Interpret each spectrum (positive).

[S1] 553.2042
105.034 ... 8 "C7H5O+", 106.050 ... 8, 149.059 ... 63, 150.063 ... 8, 193.090 ... 4, 333.095 ... 16, 334.095 ... 4, 388.305 ... 4, 431.167 ... 13, 553.205 ... 100 "C28H34NaO10+ precursor"
Annotation: Likely formula C28H34O10 ([M+Na]+, ion C28H34NaO10+). A better scan would help confirm this. Estimated probability 0.70. Retention time: 406 s.
Possible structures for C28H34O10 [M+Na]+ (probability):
- 0.26 bis[2-(2-benzoyloxyethoxy)ethyl] hexanedioate, O=C(CCCCC(=O)OCCOCCOC(=O)c1ccccc1)OCCOCCOC(=O)c1ccccc1
- 0.74 not listed

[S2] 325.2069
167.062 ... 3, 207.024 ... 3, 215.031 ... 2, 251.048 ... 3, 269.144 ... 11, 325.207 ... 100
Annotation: Losses from the precursor: C4H8 to 269.144. Ranked ion formulas (unconfirmed): C21H26FN2+ (50% of fragment height). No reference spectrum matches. Retention time: 446 s.

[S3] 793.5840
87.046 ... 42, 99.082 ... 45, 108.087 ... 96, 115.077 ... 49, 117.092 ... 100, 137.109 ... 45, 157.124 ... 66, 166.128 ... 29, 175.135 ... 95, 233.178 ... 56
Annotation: By mass alone: 137.109 C8H13N2+, 115.077 C6H11O2+, 99.082 C6H11O+, 87.046 C4H7O2+. Formula: undetermined. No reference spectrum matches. Retention time: 589 s.

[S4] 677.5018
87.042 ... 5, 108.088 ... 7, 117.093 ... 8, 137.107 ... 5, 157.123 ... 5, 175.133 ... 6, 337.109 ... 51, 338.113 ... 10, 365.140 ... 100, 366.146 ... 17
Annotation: Tentative composition C37H70N2NaO7+. A better scan would help confirm this. Retention time: 539 s.

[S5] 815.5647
117.092 ... 1 "C6H13O2+", 157.107 ... 1, 175.134 ... 1 "C9H19O3+", 389.255 ... 2, 447.296 ... 1, 505.338 ... 1 "C28H51NaO4P+", 563.380 ... 2, 679.467 ... 2, 795.549 ... 1, 815.566 ... 100 "C46H81NaO8P+ precursor"
Annotation: Tentative composition C46H81NaO8P+. Another ion of the same compound would help confirm this. Estimated probability 0.67. Retention time: 589 s.

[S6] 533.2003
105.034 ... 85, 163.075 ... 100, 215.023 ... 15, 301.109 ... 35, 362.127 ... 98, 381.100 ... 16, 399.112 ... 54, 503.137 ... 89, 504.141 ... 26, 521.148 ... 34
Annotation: Tentative composition C26H26FN8O4+. This spectrum alone may not be enough to confirm it. Estimated probability 0.64. Retention time: 404 s.
Possible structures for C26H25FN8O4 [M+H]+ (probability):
- 0.43 C#CCN(Cc1cc2c(=O)[nH]c(C)nc2cc1C)c1ccc(C(=O)NC(CCc2nn[nH]n2)C(=O)O)c(F)c1
- 0.57 not listed

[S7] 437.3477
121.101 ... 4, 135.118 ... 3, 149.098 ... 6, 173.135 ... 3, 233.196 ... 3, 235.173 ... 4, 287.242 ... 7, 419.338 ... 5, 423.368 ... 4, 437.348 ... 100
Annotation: Losses from the precursor: H2O to 419.338. Ranked ion formulas (unconfirmed): C24H45N4O3+ (72% of fragment height). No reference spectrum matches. Retention time: 533 s.

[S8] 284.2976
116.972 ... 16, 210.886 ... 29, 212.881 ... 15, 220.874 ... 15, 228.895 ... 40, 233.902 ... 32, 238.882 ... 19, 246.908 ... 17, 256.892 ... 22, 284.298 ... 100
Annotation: Reads as inorganic or metal-containing ion. Estimated probability 0.80. Retention time: 559 s.

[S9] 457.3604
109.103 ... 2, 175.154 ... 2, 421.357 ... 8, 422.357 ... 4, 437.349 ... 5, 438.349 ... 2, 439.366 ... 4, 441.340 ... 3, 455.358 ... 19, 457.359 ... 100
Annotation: Tentative composition C30H47O3+. What was isolated is the M+2 isotope of that ion. Estimated probability 0.64. Retention time: 490 s.

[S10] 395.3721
119.086 ... 24 "C9H11+", 123.118 ... 21 "C9H15+", 131.087 ... 27 "C10H11+", 133.103 ... 50 "C10H13+", 145.103 ... 100 "C11H13+", 147.119 ... 48 "C11H15+", 159.118 ... 77 "C12H15+", 199.152 ... 26, 213.166 ... 24 "C16H21+", 395.372 ... 85 "C29H47+ precursor"
Annotation: Tentative composition C29H47+. A better scan would help confirm this. Estimated probability 0.82. Retention time: 554 s.
Possible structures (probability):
- 0.13 Ikshusterol, CCC(CCC(C)C1CCC2C3C(O)C=C4CC(O)CCC4(C)C3CCC12C)C(C)C as [M+H-2H2O]+
- 0.03 Stigmast-4-ene-3,6-diol, CCC(CCC(C)C1CCC2C3CC(O)C4=CC(O)CCC4(C)C3CCC12C)C(C)C as [M+H-2H2O]+
- 0.03 CCC(CCC(C)C1CCC2C3C=CC4=CC=CCC4(C)C3CCC12C)C(C)C as [M+H]+
- 0.81 not listed

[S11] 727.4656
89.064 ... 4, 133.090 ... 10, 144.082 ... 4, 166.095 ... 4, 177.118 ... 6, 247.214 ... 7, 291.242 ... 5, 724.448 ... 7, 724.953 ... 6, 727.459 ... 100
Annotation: Tentative composition C37H68NaO12+. Another ion of the same compound would help confirm this. Retention time: 417 s.

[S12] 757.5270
117.090 ... 1 "C6H13O2+", 175.136 ... 1, 389.258 ... 1, 447.298 ... 2, 505.342 ... 2, 563.383 ... 1, 621.424 ... 1, 679.463 ... 1, 737.507 ... 1, 757.525 ... 100 "C42H75N2NaO6P+ precursor"
Annotation: Tentative composition C42H75N2NaO6P+. Another ion of the same compound would help confirm this. Estimated probability 0.87. Retention time: 562 s.

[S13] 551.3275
177.117 ... 2, 449.256 ... 11, 450.264 ... 3, 451.274 ... 4, 452.281 ... 2 "C28H38NO4+", 477.253 ... 10 "C29H34FN2O3+", 495.265 ... 3 "C29H36FN2O4+", 549.317 ... 6, 549.377 ... 5, 551.329 ... 100 "C33H44FN2O4+ precursor"
Annotation: Tentative composition C33H44FN2O4+. A better scan would help confirm this. Estimated probability 0.73. Retention time: 504 s.
Possible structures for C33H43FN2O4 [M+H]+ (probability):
- 0.27 Cc1nc2c(cc(C3CCC(C)(C)CC3)n2C)c(-c2cc(F)c3c(c2C)CCCO3)c1C(OC(C)(C)C)C(=O)O
- 0.73 not listed

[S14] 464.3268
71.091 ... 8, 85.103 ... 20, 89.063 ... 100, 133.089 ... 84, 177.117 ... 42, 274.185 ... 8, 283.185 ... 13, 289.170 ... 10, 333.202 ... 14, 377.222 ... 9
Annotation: Formula: undetermined. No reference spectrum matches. Retention time: 440 s.

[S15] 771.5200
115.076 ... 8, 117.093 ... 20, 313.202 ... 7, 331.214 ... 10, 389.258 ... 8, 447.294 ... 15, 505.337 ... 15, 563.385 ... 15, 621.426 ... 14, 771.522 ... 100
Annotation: By mass alone: 117.093 C6H13O2+. Formula: undetermined. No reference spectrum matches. Retention time: 582 s.

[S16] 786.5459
117.093 ... 1, 175.136 ... 1, 186.124 ... 1 "C11H17NNa+", 389.254 ... 1, 447.292 ... 2, 505.340 ... 2, 563.380 ... 1, 621.424 ... 1, 737.507 ... 1, 786.547 ... 100 "C44H78NNaO7P+ precursor"
Annotation: Probably PC O-36:6, C44H78NO7P, as [M+Na]+. Another ion of the same compound would help confirm this. Estimated probability 0.71. Retention time: 574 s.

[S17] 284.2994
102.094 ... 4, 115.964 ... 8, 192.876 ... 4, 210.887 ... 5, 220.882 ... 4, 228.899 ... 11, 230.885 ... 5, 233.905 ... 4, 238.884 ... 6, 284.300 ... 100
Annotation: Reads as inorganic or metal-containing ion. A better scan would help confirm this. Estimated probability 0.78. Retention time: 510 s.

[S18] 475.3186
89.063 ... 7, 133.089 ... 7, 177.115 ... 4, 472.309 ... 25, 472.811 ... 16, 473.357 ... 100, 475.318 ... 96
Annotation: Tentative composition C27H43N2O5+. This spectrum alone may not be enough to confirm it. Much of the strong signal is not assigned to this ion. Retention time: 431 s.

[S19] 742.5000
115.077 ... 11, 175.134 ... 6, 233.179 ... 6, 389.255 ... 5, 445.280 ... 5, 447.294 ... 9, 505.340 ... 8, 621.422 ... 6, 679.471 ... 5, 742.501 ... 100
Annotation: Ranked ion formulas (unconfirmed): C40H73NO9P+ (92% of fragment height). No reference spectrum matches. Retention time: 571 s.

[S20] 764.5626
87.045 ... 28 "C4H7O2+", 99.082 ... 46 "C6H11O+", 108.087 ... 98, 115.076 ... 42 "C6H11O2+", 117.092 ... 100 "C6H13O2+", 137.109 ... 42, 157.124 ... 40 "C9H17O2+", 166.130 ... 20, 175.134 ... 77 "C9H19O3+", 233.176 ... 44 "C12H25O4+"
Annotation: Probably PC O-36:6, C44H78NO7P, as [M+H]+. A better scan would help confirm this. Estimated probability 0.71. Retention time: 577 s.

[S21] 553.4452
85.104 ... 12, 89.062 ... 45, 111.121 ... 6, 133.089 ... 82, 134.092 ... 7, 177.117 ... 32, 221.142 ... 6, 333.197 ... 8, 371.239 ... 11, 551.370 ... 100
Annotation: Tentative composition C28H61N2O8+. Another ion of the same compound would help confirm this. Retention time: 436 s.

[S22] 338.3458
83.088 ... 88, 95.087 ... 60 "C7H11+", 97.066 ... 57 "C6H9O+", 97.103 ... 93 "C7H13+", 107.086 ... 58 "C8H11+", 114.093 ... 65 "C6H12NO+", 121.102 ... 71 "C9H13+", 135.118 ... 97 "C10H15+", 149.134 ... 75 "C11H17+", 338.345 ... 100 "C22H44NO+ precursor"
Annotation: Tentatively the lipid FA 22:1 amide (C22H43NO, [M+H]+). Estimated probability 0.50. Retention time: 551 s.

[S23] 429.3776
95.086 ... 6 "C7H11+", 157.103 ... 6 "C12H13+", 159.117 ... 7 "C12H15+", 161.097 ... 5 "C11H13O+", 173.134 ... 7 "C13H17+", 175.113 ... 10 "C12H15O+", 393.358 ... 10, 411.365 ... 26 "C29H47O+", 412.370 ... 8, 429.378 ... 100 "C29H49O2+ precursor"
Annotation: Tentatively CCC(CCC(C)C1CCC2C3C(=O)C=C4CC(O)CCC4(C)C3CCC12C)C(C)C or a related isomer (C29H48O2, [M+H]+). Estimated probability 0.51. Retention time: 564 s.
Possible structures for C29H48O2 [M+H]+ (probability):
- 0.34 CCC(CCC(C)C1CCC2C3C(=O)C=C4CC(O)CCC4(C)C3CCC12C)C(C)C
- 0.08 CCC(CCC(C)C1CCC2C3C(C=O)=C4CC(O)CCC4(C)C3CCC12C)C(C)C
- 0.04 Stigmastane-3,6-dione, CCC(CCC(C)C1CCC2C3CC(=O)C4CC(=O)CCC4(C)C3CCC12C)C(C)C
- 0.54 not listed

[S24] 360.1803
105.034 ... 85 "C7H5O+", 106.038 ... 6, 160.991 ... 2, 163.075 ... 100 "C10H11O2+", 164.078 ... 9, 179.001 ... 4, 197.012 ... 8, 215.022 ... 11
Annotation: [M+NH4]+ of C20H22O5; best candidate, uncertain: Di(propylene glycol) dibenzoate, CC(COCC(C)OC(=O)c1ccccc1)OC(=O)c1ccccc1. Estimated probability 0.62. Retention time: 404 s.
Possible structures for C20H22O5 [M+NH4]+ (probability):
- 0.62 Di(propylene glycol) dibenzoate, CC(COCC(C)OC(=O)c1ccccc1)OC(=O)c1ccccc1
- 0.14 2-(2-benzoyloxypropoxy)propyl benzoate, CC(COC(=O)c1ccccc1)OCC(C)OC(=O)c1ccccc1
- 0.06 2-(1-benzoyloxypropan-2-yloxy)propyl benzoate, CC(COC(=O)c1ccccc1)OC(C)COC(=O)c1ccccc1
- 0.04 3-(3-benzoyloxypropoxy)propyl benzoate, O=C(OCCCOCCCOC(=O)c1ccccc1)c1ccccc1
- 0.14 not listed

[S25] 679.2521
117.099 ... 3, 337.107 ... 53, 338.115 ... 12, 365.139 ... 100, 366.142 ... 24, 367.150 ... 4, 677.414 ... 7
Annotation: Ranked ion formulas (unconfirmed): C40H39O10+ (86% of fragment height). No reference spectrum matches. Retention time: 596 s.

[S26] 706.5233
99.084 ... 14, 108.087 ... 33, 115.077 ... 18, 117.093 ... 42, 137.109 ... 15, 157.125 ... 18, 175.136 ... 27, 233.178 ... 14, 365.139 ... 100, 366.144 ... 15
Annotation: Tentative composition C41H73NO6P+. Another ion of the same compound would help confirm this. Retention time: 551 s.

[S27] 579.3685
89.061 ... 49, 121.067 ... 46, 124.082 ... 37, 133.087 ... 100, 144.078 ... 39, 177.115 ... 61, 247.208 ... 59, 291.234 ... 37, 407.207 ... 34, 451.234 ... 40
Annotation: By mass alone: 89.061 C4H9O2+. Often a marker: 89.061 (polyethylene glycol unit); isomers are possible. Formula: undetermined. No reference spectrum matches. Retention time: 413 s.

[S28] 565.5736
281.299 ... 17 "C18H37N2+", 282.282 ... 100 "C18H36NO+", 283.289 ... 22, 299.309 ... 30 "C18H39N2O+", 300.312 ... 12, 309.330 ... 24 "C20H41N2+", 310.313 ... 99 "C20H40NO+", 311.319 ... 19, 327.341 ... 24 "C20H43N2O+", 565.573 ... 9 "C36H73N2O2+ precursor"
Annotation: [M+H]+ of C36H72N2O2; probably N-[2-(hexadecanoylamino)ethyl]octadecanamide, CCCCCCCCCCCCCCCCCC(=O)NCCNC(=O)CCCCCCCCCCCCCCC or a near isomer. Estimated probability 0.73. Retention time: 547 s.
Possible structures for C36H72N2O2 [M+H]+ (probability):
- 0.73 N-[2-(hexadecanoylamino)ethyl]octadecanamide, CCCCCCCCCCCCCCCCCC(=O)NCCNC(=O)CCCCCCCCCCCCCCC
- 0.27 not listed

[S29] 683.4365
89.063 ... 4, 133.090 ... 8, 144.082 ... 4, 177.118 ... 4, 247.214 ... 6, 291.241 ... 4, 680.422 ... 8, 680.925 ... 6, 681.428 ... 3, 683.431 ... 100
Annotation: Tentative composition C35H64NaO11+. A better scan would help confirm this. Retention time: 418 s.

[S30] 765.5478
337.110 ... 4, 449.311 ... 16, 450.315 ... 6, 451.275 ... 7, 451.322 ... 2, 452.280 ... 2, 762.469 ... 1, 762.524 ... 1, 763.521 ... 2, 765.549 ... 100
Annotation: Tentative composition C42H79NaO8P+. Another ion of the same compound would help confirm this. Retention time: 477 s.

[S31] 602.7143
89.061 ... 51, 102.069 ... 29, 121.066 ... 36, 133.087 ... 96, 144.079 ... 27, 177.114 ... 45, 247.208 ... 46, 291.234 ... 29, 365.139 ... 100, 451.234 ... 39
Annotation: By mass alone: 89.061 C4H9O2+. Often a marker: 89.061 (polyethylene glycol unit); isomers are possible. Formula: undetermined. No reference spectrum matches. Retention time: 412 s.

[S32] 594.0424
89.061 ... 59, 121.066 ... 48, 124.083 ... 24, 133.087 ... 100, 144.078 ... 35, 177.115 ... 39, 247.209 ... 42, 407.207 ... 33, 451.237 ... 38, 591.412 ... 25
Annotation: By mass alone: 89.061 C4H9O2+. Often a marker: 89.061 (polyethylene glycol unit); isomers are possible. Formula: undetermined. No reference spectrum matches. Retention time: 412 s.

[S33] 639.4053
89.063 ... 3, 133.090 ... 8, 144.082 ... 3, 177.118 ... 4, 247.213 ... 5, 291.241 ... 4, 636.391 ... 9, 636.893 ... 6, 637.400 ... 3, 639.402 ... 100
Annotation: Tentative composition C33H60NaO10+. A better scan would help confirm this. Retention time: 420 s.

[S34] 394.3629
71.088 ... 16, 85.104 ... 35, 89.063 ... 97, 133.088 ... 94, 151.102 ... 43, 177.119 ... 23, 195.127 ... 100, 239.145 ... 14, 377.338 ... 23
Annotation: Losses from the precursor: NH3 to 377.338. By mass alone: 71.088 C5H11+. Formula: undetermined. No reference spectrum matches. Retention time: 453 s.

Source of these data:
Species: Homo sapiens
Acquired on: maXis
Preparation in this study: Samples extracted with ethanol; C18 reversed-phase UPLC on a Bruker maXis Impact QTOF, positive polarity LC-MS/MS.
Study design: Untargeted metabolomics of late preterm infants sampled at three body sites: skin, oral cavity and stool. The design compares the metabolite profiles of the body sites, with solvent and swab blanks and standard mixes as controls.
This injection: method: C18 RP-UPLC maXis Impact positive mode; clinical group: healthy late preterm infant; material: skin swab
